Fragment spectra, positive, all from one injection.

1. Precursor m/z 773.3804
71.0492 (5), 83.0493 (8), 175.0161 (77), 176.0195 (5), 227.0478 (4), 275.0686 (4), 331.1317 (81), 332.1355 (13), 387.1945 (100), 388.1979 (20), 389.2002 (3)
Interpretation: The ion at 387.1945 would be the monomer if this is a proton-bound dimer. Low-mass fragments fit 83.0493 C5H7O+, 71.0492 C4H7O+. No formula scored well. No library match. Retention time: 13.8 min.

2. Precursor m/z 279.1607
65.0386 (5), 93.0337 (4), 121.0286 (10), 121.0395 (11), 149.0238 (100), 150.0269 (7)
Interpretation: Best ion formula, uncertain: C16H23O4+. A better scan would help confirm this. Retention time: 16.3 min.
Peak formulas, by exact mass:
- m/z 65.0386 C5H5+
- m/z 93.0337 C6H5O+
- m/z 121.0286 C7H5O2+
- m/z 149.0238 C8H5O3+

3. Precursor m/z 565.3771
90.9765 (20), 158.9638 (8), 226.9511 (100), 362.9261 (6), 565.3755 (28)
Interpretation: Best ion formula, uncertain: C36H50N2NaO2+. The call may need more than this one scan. Much of the strong signal is not assigned to this ion. Retention time: 22.8 min.

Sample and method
Source: Pseudo-nitzschia multistriata
Acquired on: Bruker Daltonics maXis series
Study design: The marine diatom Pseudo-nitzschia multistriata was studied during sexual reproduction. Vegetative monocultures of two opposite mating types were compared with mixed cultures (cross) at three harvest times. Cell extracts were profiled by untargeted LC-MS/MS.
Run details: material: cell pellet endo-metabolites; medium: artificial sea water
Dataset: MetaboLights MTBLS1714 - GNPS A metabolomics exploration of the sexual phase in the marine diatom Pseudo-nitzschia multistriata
